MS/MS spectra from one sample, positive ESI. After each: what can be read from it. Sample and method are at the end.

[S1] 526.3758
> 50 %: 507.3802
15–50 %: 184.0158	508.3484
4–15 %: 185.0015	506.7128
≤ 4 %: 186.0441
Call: Ion formula C26H55NO7P+; adduct and structure open. The selected precursor is its M+2 isotope peak. tR 9.1 min.

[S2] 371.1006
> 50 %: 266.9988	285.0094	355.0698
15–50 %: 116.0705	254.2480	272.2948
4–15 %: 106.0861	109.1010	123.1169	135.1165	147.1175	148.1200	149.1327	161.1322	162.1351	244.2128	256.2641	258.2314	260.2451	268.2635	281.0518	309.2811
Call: Reads as siloxane background ion. This scan alone may not settle the call. tR 8.7 min.

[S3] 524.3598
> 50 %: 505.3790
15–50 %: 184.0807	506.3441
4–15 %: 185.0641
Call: Best ion formula, uncertain: C26H53NO7P+. The selected precursor is its M+2 isotope peak. tR 7.7 min.

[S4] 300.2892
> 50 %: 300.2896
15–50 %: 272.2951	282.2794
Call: C18H38NO2+; most likely C18H37NO2 as [M+H]+. No structure assigned. tR 8.8 min.
Assigned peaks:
m/z 272.2951 C17H38NO+
m/z 282.2794 C18H36NO+
m/z 300.2896 precursor

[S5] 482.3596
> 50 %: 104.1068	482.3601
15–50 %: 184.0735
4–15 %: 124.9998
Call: Probably LPC O-16:0, C24H52NO6P, as [M+H]+. tR 8.1 min.
Assigned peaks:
m/z 104.1068 C5H14NO+
m/z 124.9998 C2H6O4P+
m/z 184.0735 C5H15NO4P+
m/z 482.3601 precursor

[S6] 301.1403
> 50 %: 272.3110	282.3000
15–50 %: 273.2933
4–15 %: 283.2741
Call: Best ion formula, uncertain: C16H22NaO4+. Much of the strong signal is not assigned to this ion. tR 8.5 min.

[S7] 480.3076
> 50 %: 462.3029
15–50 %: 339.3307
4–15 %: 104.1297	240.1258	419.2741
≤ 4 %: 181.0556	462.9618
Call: Best ion formula, uncertain: C23H47NO7P+. This scan alone may not settle the call. tR 7.9 min.

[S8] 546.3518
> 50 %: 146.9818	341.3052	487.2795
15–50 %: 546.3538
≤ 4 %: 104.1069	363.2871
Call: Probably LPC 18:0, C26H54NO7P, as [M+Na]+. tR 8.6 min.
Assigned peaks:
m/z 146.9818 C2H5NaO4P+
m/z 341.3052 C21H41O3+
m/z 487.2795 C23H45NaO7P+
m/z 546.3538 precursor

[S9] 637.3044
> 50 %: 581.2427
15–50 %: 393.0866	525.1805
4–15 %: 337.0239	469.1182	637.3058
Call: Ranked ion formulas (unconfirmed): C29H49O15+ (score 0.87, explains 89%). Top candidate: [M+H]+ of C29H48O15. Assuming C29H49O15+: fragment formulas: 581.2427 C25H41O15+, 525.1805 C21H33O15+, 469.1182 C17H25O15+, 393.0866 C11H21O15+, 337.0239 C7H13O15+. Losses from the precursor: C4H8 to 581.2427. tR 7.8 min.

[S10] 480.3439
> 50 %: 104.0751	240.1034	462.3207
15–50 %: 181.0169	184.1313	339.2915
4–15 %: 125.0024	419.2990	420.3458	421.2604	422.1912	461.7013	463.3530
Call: Ion formula C24H51NO6P+; adduct and structure open. This scan alone may not settle the call. tR 8.1 min.

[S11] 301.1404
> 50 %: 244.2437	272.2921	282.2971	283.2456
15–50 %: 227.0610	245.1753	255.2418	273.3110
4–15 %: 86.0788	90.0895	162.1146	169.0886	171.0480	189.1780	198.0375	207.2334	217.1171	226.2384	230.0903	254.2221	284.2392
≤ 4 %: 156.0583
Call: Best ion formula, uncertain: C16H22NaO4+. This ion alone may not settle the call. tR 7.9 min.

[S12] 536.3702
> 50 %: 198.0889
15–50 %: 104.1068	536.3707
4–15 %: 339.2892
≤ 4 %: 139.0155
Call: Probably LPC 19:1 or its isomer PC O-19:1, C27H54NO7P, as [M+H]+. tR 8.8 min.
Assigned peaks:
m/z 104.1068 C5H14NO+
m/z 198.0889 C6H17NO4P+
m/z 339.2892 C21H39O3+
m/z 536.3707 precursor

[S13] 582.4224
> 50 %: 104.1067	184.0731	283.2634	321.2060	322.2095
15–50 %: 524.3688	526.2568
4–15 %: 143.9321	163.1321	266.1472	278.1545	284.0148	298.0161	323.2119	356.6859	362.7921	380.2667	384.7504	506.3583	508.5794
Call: Low-mass fragments fit 163.1321 C8H19O3+, 104.1067 C5H14NO+. tR 9.0 min.

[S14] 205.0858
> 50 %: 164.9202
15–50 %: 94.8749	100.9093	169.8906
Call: Best ion formula, uncertain: C12H13O3+. This scan alone may not settle the call. tR 8.3 min.

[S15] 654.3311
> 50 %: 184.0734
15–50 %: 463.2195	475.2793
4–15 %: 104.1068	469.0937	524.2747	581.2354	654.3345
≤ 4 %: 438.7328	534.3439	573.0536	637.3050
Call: Low-mass fragments fit 104.1068 C5H14NO+. tR 7.8 min.

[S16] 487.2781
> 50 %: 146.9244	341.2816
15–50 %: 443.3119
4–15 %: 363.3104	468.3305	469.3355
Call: Best ion formula, uncertain: C23H45NaO7P+. This scan alone may not settle the call. tR 9.0 min.

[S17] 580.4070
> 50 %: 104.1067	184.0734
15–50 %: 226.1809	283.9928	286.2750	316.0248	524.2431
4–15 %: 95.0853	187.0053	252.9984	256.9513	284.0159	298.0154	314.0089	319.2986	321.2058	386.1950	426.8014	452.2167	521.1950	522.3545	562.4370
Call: Best ion formula, uncertain: C28H59N3O7P+. This scan alone may not settle the call. tR 7.7 min.
Assigned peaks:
m/z 95.0853 C7H11+
m/z 104.1067 C5H14NO+
m/z 184.0734 C5H15NO4P+
m/z 226.1809 C13H24NO2+
m/z 286.2750 C17H36NO2+
m/z 319.2986 C22H39O+
m/z 522.3545 C26H53NO7P+

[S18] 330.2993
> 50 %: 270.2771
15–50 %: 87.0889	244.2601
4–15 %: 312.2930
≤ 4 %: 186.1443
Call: Ion formula C19H40NO3+; adduct and structure open. tR 9.2 min.

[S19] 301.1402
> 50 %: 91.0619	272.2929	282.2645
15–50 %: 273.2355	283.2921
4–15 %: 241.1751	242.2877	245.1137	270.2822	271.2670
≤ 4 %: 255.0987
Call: Ion formula C16H22NaO4+; adduct and structure open. This ion alone may not settle the call. Much of the strong signal is not assigned to this ion. tR 9.1 min.

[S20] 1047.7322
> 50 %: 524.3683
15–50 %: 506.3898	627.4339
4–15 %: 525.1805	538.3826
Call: Ion formula C52H109N2O14P2+; adduct and structure open. This scan alone may not settle the call. Much of the strong signal is not assigned to this ion. tR 9.0 min.

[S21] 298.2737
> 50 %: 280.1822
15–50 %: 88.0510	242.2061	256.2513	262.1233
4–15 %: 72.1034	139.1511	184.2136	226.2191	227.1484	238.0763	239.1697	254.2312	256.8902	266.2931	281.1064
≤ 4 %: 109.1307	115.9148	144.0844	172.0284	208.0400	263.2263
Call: Best ion formula, uncertain: C18H36NO2+. tR 9.6 min.

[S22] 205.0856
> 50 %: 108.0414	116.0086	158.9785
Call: Best ion formula, uncertain: C12H13O3+. This scan alone may not settle the call. tR 7.9 min.

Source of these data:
Sample origin: Homo sapiens
Preparation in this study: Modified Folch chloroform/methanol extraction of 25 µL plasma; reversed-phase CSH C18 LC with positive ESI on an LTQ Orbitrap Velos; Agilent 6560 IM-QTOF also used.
Sample metadata: method: LC-MS positive mode, Orbitrap Velos, CSH column; extract: modified Folch chloroform/methanol; material: plasma
Study: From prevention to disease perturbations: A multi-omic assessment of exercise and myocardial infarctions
